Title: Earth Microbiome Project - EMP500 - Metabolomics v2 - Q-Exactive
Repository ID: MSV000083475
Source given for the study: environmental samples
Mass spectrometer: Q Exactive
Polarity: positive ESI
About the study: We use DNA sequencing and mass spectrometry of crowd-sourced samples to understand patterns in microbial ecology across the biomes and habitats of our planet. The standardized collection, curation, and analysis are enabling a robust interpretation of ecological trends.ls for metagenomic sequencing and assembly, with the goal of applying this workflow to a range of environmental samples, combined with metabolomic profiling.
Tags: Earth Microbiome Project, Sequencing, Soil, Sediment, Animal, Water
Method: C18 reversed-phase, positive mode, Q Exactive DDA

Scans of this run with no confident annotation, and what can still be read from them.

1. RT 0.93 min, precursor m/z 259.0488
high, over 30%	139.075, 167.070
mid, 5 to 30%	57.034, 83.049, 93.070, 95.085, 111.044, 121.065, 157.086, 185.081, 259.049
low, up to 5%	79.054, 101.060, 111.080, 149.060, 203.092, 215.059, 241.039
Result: Low-mass fragments fit 121.065 C8H9O+, 111.044 C6H7O2+, 95.085 C7H11+, 93.070 C7H9+, 83.049 C5H7O+, 57.034 C3H5O+. No formula scored well. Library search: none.

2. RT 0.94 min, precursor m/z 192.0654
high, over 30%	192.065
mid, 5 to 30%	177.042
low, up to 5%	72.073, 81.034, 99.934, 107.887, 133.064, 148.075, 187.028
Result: Precursor loses CO2 to 148.075. C10H10NO3+; most likely C10H9NO3 as [M+H]+. No structure assigned. Estimated probability 0.73.

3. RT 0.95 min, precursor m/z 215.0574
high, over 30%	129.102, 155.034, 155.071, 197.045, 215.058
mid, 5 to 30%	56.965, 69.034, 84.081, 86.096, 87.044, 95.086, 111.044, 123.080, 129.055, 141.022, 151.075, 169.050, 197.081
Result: Low-mass fragments fit 123.080 C8H11O+, 111.044 C6H7O2+, 95.086 C7H11+, 87.044 C4H7O2+, 84.081 C5H10N+, 69.034 C4H5O+. No formula scored well. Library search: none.

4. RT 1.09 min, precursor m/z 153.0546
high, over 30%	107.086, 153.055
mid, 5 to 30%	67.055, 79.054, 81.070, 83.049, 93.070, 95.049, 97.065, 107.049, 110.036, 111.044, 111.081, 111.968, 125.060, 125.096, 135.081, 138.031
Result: Precursor loses CO to 125.060, CH2O2 to 107.049, C2H2O3 to 79.054, C3H2O3 to 67.055. Composition C8H9O3+; not identified further. A better scan would help confirm this. Estimated probability 0.98.

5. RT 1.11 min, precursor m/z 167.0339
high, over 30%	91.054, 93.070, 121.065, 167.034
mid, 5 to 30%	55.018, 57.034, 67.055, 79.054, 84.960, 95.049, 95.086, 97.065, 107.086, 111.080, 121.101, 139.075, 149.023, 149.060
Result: Precursor loses H2O to 149.023. Composition C8H7O4+; not identified further.

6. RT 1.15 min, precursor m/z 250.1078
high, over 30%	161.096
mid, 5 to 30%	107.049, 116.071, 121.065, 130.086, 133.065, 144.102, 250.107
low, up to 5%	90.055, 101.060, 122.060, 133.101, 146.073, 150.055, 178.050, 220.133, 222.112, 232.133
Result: Tentative composition C13H16NO4+. Estimated probability 0.64.

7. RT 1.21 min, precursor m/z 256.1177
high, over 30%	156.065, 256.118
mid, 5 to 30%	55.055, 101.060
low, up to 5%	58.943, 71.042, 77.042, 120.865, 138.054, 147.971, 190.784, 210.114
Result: C12H18NO5+; most likely C12H17NO5 as [M+H]+. No structure assigned. Estimated probability 0.82.

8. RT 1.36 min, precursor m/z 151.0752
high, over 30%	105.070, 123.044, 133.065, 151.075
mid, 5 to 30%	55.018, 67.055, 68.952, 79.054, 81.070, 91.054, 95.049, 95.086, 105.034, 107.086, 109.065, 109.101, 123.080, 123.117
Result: Precursor loses H2O to 133.065, CO to 123.080, C2H4 to 123.044, CH2O2 to 105.070. Composition C9H11O2+; not identified further. A better scan would help confirm this. Estimated probability 0.97.

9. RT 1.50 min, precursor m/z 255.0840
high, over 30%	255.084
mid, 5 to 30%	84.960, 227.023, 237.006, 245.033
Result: Tentative composition C10H16NaO6+. This ion alone may not settle the call.

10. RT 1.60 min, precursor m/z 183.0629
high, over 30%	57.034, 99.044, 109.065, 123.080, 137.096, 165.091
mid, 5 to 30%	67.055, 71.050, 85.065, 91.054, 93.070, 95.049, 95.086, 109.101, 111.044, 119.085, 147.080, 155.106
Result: Tentative composition C7H12NaO4+. This ion alone may not settle the call. Some main peaks are unassigned, so the spectrum may be mixed.

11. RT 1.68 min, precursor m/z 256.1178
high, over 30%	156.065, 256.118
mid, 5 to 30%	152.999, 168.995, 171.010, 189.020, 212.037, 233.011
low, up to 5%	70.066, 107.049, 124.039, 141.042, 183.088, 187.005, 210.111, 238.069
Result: C12H18NO5+; most likely C12H17NO5 as [M+H]+. No structure assigned. A better scan would help confirm this. Estimated probability 0.80.

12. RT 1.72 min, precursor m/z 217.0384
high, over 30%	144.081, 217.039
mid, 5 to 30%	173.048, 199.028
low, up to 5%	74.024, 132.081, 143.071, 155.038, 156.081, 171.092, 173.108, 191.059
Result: Precursor loses H2O to 199.028, CO2 to 173.048. No formula scored well. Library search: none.

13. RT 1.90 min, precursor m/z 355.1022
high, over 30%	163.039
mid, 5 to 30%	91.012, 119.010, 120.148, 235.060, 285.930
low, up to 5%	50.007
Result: Assigned ions: 235.060 C12H11O5+, 163.039 C9H7O3+. C16H19O9+; most likely C16H18O9 as [M+H]+. No structure assigned. Estimated probability 0.82.
Structure candidates for C16H18O9 [M+H]+, most likely first: Chlorogenic Acid, O=C(C=Cc1ccc(O)c(O)c1)OC1CC(O)(C(=O)O)CC(O)C1O: 0.44 | not listed: 0.56

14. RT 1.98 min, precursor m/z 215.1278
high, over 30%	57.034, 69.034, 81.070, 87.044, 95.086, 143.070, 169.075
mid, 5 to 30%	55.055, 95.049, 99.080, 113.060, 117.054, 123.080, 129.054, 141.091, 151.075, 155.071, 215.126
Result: C11H19O4+; most likely C11H18O4 as [M+H]+. No structure assigned. Estimated probability 0.84.

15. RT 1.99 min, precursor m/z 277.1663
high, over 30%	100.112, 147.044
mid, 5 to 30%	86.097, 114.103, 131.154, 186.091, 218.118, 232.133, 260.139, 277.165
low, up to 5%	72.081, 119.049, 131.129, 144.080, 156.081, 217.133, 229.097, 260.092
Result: Low-mass fragments fit 131.154 C7H19N2+, 114.103 C5H12N3+, 100.112 C6H14N+, 86.097 C5H12N+. Ranked ion formulas (unconfirmed): C14H21N4O2+ (89% of fragment height). The first would be C14H20N4O2 as [M+H]+. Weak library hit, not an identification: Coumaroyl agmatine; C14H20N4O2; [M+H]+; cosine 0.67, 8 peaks.

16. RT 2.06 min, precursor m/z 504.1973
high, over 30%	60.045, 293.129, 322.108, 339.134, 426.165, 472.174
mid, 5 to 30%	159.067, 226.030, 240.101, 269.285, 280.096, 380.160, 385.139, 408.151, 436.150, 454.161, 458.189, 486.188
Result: Tentative composition C24H30N3O9+. Estimated probability 0.60.

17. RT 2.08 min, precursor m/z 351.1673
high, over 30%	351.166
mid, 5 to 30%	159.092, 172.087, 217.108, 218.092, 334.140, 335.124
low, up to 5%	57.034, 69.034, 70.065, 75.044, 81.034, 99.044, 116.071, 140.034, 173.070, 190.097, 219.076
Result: Tentative composition C16H23N4O5+. Estimated probability 0.72.

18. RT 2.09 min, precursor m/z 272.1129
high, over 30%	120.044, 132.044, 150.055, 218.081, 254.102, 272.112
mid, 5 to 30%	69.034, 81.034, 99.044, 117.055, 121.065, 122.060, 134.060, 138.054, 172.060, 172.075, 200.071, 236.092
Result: Precursor loses H2O to 254.102, 2 H2O to 236.092, 3 H2O to 218.081, C8H13NO5 to 69.034. [M+H]+ of C12H17NO6; best candidate, uncertain: O=C(O)c1ccccc1NCC(O)C(O)C(O)CO. Estimated probability 0.69.
Structure candidates for C12H17NO6 [M+H]+, most likely first: O=C(O)c1ccccc1NCC(O)C(O)C(O)CO: 0.69 | not listed: 0.31

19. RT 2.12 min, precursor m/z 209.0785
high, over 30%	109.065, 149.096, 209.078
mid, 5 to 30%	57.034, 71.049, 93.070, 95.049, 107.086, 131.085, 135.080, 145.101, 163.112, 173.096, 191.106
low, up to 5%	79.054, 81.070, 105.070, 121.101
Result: C9H14NaO4+; most likely C9H14O4 as [M+Na]+. No structure assigned. This ion alone may not settle the call. Estimated probability 0.76.

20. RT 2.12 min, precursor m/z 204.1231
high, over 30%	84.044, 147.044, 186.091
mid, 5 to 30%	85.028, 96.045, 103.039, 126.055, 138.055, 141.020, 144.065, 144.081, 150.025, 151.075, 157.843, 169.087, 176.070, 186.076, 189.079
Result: Precursor loses H2O + NH3 to 169.087. Composition C9H18NO4+; not identified further. This ion alone may not settle the call.

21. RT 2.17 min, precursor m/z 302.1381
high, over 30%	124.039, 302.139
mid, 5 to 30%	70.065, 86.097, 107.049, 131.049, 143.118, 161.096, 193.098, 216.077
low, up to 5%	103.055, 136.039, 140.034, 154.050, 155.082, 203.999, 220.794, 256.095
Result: Tentative composition C17H20NO4+. A better scan would help confirm this. Estimated probability 0.80.

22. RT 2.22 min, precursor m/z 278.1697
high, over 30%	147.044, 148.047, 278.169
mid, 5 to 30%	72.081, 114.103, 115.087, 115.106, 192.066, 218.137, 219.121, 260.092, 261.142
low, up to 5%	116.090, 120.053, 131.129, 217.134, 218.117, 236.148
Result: Precursor loses NH3 to 261.142. Low-mass fragments fit 115.087 C5H11N2O+, 114.103 C5H12N3+, 72.081 C4H10N+. No formula scored well. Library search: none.

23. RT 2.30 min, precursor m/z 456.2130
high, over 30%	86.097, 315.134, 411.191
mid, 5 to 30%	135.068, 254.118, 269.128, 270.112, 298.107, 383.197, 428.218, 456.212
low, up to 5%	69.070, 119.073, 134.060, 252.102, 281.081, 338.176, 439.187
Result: Precursor loses CO to 428.218, CH3NO to 411.191. [M+H]+ of C24H29N3O6; a weak lead is Renieramide, CC(C)CC1NC(=O)C(N)Cc2ccc(O)c(c2)Oc2ccc(cc2)CC(C(=O)O)NC1=O or something close to it. Estimated probability 0.52.
Structure candidates for C24H29N3O6 [M+H]+, most likely first: Renieramide, CC(C)CC1NC(=O)C(N)Cc2ccc(O)c(c2)Oc2ccc(cc2)CC(C(=O)O)NC1=O: 0.52 | not listed: 0.48

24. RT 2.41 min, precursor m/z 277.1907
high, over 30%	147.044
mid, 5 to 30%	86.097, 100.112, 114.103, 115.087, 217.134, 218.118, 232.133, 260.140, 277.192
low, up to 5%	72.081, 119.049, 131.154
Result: Precursor loses C2H7N to 232.133. Tentative composition C16H25N2O2+. Possibly formed in the source. Estimated probability 0.53.

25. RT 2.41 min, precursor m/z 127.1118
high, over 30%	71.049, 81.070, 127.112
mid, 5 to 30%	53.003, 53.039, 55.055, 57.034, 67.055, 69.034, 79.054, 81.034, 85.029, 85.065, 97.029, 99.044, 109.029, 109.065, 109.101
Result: Precursor loses H2O to 109.101, C3H6 to 85.065, C2H6O to 81.070, C4H8 to 71.049. C8H15O+; most likely C8H14O as [M+H]+. No structure assigned. Estimated probability 0.75.
Structure candidates for C8H14O [M+H]+, most likely first: 6-octenal, CC=CCCCCC=O: 0.18 | Cyclooctanone, O=C1CCCCCCC1: 0.05 | 6-methylhept-5-enal, CC(C)=CCCCC=O: 0.04 | 5-Octen-2-one, CCC=CCCC(C)=O: 0.03 | not listed: 0.70
